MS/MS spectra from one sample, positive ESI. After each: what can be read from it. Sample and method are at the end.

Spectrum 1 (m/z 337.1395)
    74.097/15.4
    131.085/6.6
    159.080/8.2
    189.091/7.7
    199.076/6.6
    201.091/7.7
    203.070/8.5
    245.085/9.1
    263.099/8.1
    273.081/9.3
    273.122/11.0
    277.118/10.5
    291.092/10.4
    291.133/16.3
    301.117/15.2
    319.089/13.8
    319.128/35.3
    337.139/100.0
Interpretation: Best ion formula, uncertain: C16H21N2O6+. This scan alone may not settle the call. Observed at 1.8 min.

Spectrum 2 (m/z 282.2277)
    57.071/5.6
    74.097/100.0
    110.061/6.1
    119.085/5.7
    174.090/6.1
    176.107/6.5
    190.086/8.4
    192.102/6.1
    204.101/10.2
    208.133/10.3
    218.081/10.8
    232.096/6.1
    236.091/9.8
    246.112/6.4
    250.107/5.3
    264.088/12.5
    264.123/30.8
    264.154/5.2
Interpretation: By mass alone: 74.097 C4H12N+. Observed at 1.8 min.

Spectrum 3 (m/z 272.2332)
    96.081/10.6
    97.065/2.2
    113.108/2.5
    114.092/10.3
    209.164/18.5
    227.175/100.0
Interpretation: Losses from the precursor: C2H7N to 227.175. Tentative formulas, best first: C14H30N3O2+ (57% of fragment height). If right, neutral C14H29N3O2, [M+H]+. Under C14H30N3O2+: assigned ions: 227.175 C12H23N2O2+, 209.164 C12H21N2O+, 114.092 C6H12NO+, 96.081 C6H10N+. Observed at 1.9 min.

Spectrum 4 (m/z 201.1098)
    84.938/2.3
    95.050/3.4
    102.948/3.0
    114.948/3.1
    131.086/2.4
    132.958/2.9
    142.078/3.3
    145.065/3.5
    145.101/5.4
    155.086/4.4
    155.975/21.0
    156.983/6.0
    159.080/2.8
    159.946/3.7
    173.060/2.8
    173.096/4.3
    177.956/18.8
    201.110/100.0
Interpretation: Not annotated. Observed at 1.9 min.

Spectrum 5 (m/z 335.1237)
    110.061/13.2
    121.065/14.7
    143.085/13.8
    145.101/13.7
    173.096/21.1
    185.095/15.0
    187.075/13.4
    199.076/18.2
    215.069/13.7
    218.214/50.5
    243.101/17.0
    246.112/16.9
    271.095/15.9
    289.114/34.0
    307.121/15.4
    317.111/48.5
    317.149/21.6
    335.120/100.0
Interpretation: By mass alone: 121.065 C8H9O+. Observed at 1.9 min.

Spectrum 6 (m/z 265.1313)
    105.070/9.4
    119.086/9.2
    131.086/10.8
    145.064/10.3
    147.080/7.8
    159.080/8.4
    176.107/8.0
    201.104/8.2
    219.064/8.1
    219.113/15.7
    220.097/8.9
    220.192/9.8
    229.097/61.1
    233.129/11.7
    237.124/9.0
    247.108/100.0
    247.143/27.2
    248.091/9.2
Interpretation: By mass alone: 131.086 C10H11+, 119.086 C9H11+, 105.070 C8H9+. Observed at 1.9 min.

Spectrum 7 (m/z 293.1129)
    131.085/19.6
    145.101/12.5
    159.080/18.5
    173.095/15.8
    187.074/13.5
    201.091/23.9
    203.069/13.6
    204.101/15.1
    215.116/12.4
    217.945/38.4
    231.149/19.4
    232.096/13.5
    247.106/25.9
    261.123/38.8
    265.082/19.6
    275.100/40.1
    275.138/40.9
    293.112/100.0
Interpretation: Best ion formula, uncertain: C14H17N2O5+. This ion alone may not settle the call. Observed at 1.9 min.

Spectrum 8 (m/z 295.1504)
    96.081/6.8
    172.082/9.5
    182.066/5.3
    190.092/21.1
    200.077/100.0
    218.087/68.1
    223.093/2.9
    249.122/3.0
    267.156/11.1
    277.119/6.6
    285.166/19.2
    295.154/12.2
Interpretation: Losses from the precursor: CO to 267.156. By mass alone: 96.081 C6H10N+. Observed at 2.0 min.

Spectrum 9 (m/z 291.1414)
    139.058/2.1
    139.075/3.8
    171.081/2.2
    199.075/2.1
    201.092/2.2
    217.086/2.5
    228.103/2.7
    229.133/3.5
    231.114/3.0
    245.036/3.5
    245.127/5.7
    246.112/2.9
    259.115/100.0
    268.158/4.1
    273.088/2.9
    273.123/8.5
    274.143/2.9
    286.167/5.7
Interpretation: Losses from the precursor: CH4O to 259.115. Tentative formulas, best first: C17H23O2S+ (33% of fragment height). Observed at 2.0 min.

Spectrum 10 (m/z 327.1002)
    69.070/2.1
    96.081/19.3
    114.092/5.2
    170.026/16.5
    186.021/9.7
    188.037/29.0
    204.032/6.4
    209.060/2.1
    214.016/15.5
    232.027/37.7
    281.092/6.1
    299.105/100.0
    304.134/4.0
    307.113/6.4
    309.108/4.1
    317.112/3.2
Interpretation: Losses from the precursor: CO to 299.105. By mass alone: 114.092 C6H12NO+, 96.081 C6H10N+. Observed at 2.0 min.

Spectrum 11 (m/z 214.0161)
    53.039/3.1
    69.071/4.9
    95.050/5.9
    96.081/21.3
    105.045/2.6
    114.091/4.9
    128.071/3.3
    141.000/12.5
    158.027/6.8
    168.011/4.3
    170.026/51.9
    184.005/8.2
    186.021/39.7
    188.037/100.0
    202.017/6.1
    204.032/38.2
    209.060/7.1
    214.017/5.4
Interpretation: Likely iron adduct ion: FeC7H12NO3+. (p = 0.78). Observed at 2.0 min.

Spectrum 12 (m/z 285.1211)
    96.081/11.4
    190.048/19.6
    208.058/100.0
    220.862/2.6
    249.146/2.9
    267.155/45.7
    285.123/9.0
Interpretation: The ion is C14H18N2NaO3+. This ion alone may not settle the call. Some main peaks are unassigned, so the spectrum may be mixed. Observed at 2.0 min.

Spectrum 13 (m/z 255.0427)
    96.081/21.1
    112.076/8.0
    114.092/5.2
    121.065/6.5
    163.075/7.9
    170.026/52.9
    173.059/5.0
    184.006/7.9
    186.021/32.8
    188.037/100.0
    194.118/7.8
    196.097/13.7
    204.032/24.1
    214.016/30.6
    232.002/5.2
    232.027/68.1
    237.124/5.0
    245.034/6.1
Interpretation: By mass alone: 121.065 C8H9O+, 112.076 C6H10NO+, 96.081 C6H10N+. Observed at 2.0 min.

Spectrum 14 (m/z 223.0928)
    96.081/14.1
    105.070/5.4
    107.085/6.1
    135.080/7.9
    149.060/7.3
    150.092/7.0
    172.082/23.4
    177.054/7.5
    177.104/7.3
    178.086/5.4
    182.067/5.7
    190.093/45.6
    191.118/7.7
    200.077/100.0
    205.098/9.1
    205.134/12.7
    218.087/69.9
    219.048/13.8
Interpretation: No annotation. Observed at 2.0 min.

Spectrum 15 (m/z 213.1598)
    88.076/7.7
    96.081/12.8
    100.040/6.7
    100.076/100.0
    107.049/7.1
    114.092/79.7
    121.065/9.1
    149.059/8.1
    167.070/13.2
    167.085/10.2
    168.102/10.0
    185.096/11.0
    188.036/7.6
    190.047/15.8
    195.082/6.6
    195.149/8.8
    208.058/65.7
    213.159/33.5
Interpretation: Best ion formula, uncertain: C11H21N2O2+. (p = 0.79). Observed at 2.0 min.
Assigned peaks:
213.159: precursor
195.149: C11H19N2O+ (H2O lost)
168.102: C9H14NO2+ (C2H7N lost)
121.065: C8H9O+ (C3H12N2O lost)
114.092: C6H12NO+ (C5H9NO lost)
107.049: C7H7O+ (C4H14N2O lost)
100.076: C5H10NO+ (C6H11NO lost)
100.040: C4H6NO2+ (C7H15N lost)
96.081: C6H10N+ (C5H11NO2 lost)
88.076: C4H10NO+ (C7H11NO lost)

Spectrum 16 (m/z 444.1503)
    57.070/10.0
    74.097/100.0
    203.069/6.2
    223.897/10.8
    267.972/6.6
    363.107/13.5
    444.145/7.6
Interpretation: By mass alone: 74.097 C4H12N+, 57.070 C4H9+. Tentative formulas, best first: C23H27ClN3O2S+ (77% of fragment height). Observed at 2.0 min.

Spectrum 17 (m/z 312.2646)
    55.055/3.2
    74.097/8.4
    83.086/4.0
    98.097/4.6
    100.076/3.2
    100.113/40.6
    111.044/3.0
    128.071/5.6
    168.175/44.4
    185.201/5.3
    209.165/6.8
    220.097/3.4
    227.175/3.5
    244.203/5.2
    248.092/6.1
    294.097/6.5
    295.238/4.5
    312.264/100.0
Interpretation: Best ion formula, uncertain: C17H34N3O2+. (p = 0.82). Observed at 2.1 min.
Assigned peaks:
312.264: precursor
244.203: C12H26N3O2+ (C5H8 lost)
227.175: C12H23N2O2+ (C5H11N lost)
209.165: C12H21N2O+ (C5H13NO lost)
185.201: C11H25N2+ (C6H9NO2 lost)
168.175: C11H22N+ (C6H12N2O2 lost)
128.071: C6H10NO2+ (C11H24N2 lost)
111.044: C6H7O2+
100.113: C6H14N+
100.076: C5H10NO+
98.097: C6H12N+
83.086: C6H11+
74.097: C4H12N+
55.055: C4H7+

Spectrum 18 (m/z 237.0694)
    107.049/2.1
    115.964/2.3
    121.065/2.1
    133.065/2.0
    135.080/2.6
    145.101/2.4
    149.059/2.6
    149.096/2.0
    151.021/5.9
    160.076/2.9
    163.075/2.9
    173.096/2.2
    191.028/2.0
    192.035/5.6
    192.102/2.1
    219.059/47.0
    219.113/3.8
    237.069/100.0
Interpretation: Likely formula C11H12N2O2S ([M+H]+, ion C11H13N2O2S+). (p = 0.78). Observed at 2.1 min.
Assigned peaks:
237.069: precursor
219.059: C11H11N2OS+ (H2O lost)
192.035: C9H8N2OS+•
191.028: C9H7N2OS+ (C2H6O lost)
163.075: C10H11O2+ (CH2N2S lost)
160.076: C10H10NO+ (CH3NOS lost)
151.021: C8H7OS+ (C3H6N2O lost)
149.096: C10H13O+ (CN2OS lost)
149.059: C9H9O2+ (C2H4N2S lost)
145.101: C11H13+ (N2O2S lost)
135.080: C9H11O+ (C2H2N2OS lost)
133.065: C9H9O+ (C2H4N2OS lost)
121.065: C8H9O+ (C3H4N2OS lost)
107.049: C7H7O+ (C4H6N2OS lost)

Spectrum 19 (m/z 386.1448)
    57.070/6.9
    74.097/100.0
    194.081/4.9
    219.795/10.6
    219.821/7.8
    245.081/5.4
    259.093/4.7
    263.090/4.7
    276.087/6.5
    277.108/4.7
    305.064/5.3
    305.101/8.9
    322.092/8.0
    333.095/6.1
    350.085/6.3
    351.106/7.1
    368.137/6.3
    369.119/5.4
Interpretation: Best ion formula, uncertain: C17H24NO9+. (p = 0.64). Observed at 2.2 min.
Assigned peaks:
369.119: C17H21O9+ (NH3 lost)
322.092: C15H16NO7+ (C2H8O2 lost)
277.108: C15H17O5+ (C2H7NO4 lost)
276.087: C14H14NO5+ (C3H10O4 lost)
245.081: C14H13O4+ (C3H11NO5 lost)
74.097: C4H12N+
57.070: C4H9+

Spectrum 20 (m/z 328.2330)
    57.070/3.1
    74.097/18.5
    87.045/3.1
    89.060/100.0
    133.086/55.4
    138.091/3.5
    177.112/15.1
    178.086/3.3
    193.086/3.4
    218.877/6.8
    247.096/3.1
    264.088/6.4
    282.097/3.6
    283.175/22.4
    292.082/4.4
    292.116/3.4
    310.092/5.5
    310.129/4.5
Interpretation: Likely formula C14H30O7 ([M+NH4]+, ion C14H34NO7+). (p = 0.89). Observed at 2.2 min.
Chance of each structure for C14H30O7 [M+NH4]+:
CCOCCOCCOCCOCCOCCOCCO (48%)
CCC(O)COCCOCCOCCOCCOCCO (3%)
none of these (49%)
Assigned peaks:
283.175: C12H27O7+ (C2H7N lost)
177.112: C8H17O4+ (C6H17NO3 lost)
133.086: C6H13O3+ (C8H21NO4 lost)
89.060: C4H9O2+

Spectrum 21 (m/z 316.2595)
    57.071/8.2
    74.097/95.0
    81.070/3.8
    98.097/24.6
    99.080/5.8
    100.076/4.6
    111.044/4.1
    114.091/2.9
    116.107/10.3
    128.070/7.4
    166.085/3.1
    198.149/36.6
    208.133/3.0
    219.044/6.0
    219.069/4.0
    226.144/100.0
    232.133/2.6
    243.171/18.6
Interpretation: Best ion formula, uncertain: C16H34N3O3+. This ion alone may not settle the call. (p = 0.61). Observed at 2.3 min.
Assigned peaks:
243.171: C12H23N2O3+ (C4H11N lost)
198.149: C11H20NO2+ (C5H14N2O lost)
128.070: C6H10NO2+ (C10H24N2O lost)
116.107: C6H14NO+
111.044: C6H7O2+
100.076: C5H10NO+
99.080: C6H11O+
98.097: C6H12N+
74.097: C4H12N+
57.071: C4H9+

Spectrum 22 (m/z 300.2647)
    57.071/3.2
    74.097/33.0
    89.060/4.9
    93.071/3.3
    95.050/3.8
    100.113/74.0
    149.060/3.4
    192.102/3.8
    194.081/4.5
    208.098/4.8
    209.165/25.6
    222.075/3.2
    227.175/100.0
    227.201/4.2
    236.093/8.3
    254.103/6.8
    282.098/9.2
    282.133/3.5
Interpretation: Likely formula C16H33N3O2 ([M+H]+, ion C16H34N3O2+). This scan alone may not settle the call. (p = 0.91). Observed at 2.4 min.
Chance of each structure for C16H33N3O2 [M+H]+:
CCCCNC(=O)CCCCC(=O)NCCCCCCN (in silico) (16%)
none of these (84%)
Assigned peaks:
227.201: C14H27O2+ (C2H7N3 lost)
227.175: C12H23N2O2+ (C4H11N lost)
100.113: C6H14N+
74.097: C4H12N+

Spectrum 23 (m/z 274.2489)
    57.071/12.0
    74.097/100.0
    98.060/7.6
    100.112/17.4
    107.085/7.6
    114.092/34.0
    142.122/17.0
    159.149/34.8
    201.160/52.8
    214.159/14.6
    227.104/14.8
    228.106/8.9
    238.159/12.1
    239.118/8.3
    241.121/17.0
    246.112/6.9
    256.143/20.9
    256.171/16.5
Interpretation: Best ion formula, uncertain: C14H32N3O2+. (p = 0.55). Observed at 2.4 min.
Assigned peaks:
201.160: C10H21N2O2+ (C4H11N lost)
159.149: C8H19N2O+ (C6H13NO lost)
114.092: C6H12NO+ (C8H20N2O lost)
107.085: C8H11+ (C6H21N3O2 lost)
100.112: C6H14N+ (C8H18N2O2 lost)
98.060: C5H8NO+ (C9H24N2O lost)
74.097: C4H12N+
57.071: C4H9+

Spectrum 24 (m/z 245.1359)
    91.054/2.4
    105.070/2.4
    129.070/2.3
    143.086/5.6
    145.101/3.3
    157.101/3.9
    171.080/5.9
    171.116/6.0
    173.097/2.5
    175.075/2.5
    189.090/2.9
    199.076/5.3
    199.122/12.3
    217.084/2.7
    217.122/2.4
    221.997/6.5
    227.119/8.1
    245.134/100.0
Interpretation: By mass alone: 145.101 C11H13+, 143.086 C11H11+, 129.070 C10H9+, 105.070 C8H9+, 91.054 C7H7+. Possible markers: 91.054 (benzyl or tropylium). Observed at 2.5 min.

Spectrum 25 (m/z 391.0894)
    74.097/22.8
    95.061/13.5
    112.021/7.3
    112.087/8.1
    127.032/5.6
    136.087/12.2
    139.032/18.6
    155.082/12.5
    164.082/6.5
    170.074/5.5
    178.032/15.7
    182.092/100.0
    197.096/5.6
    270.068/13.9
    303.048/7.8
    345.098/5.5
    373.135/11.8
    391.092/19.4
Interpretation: By mass alone: 155.082 C7H11N2O2+, 112.087 C5H10N3+, 95.061 C5H7N2+, 74.097 C4H12N+. Observed at 2.5 min.

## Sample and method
Source given for the study: environmental samples
MS platform: Q Exactive
Material: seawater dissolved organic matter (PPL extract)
Method: LC-MS/MS positive mode, Q Exactive
Setting: shipboard incubation experiment
Title: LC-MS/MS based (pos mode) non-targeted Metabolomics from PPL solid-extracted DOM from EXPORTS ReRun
